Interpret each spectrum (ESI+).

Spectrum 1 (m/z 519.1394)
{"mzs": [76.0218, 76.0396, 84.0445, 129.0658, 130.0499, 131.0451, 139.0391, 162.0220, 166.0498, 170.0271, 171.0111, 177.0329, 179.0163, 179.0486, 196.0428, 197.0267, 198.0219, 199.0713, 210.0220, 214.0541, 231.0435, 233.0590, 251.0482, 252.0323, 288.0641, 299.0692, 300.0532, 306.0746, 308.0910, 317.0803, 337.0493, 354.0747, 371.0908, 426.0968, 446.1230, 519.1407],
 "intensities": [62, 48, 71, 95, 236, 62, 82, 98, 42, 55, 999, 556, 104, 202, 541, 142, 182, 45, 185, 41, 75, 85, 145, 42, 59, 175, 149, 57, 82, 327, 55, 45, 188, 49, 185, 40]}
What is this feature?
Ion C19H27N4O11S+, likely [M+H]+ of C19H26N4O11S; structure open. Confidence 0.81. RT 0.5 min.

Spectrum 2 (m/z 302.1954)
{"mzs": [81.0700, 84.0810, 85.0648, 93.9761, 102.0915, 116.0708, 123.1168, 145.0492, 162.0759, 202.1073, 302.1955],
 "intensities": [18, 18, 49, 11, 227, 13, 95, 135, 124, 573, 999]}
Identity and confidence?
[M+H]+ of C15H27NO5, probably CC1(C)CC(O)CC(C)(C)N1CCOC(=O)CCC(=O)O. Confidence 0.73. RT 0.6 min.
Ranked candidates for C15H27NO5 [M+H]+: 0.73 CC1(C)CC(O)CC(C)(C)N1CCOC(=O)CCC(=O)O; 0.27 something else

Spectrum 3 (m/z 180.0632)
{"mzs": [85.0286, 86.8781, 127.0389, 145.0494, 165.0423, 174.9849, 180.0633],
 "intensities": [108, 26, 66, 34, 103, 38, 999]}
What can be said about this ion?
Low-mass fragments fit 127.0389 C6H7O3+, 85.0286 C4H5O2+. No formula scored well. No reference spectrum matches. RT 0.6 min.

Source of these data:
Species: Zea mays, Bacillus subtilis
Acquired on: Q-Exactive
Preparation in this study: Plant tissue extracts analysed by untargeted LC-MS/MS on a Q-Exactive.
Material: root
Time: time point T1
Project: Corn Time Laps II
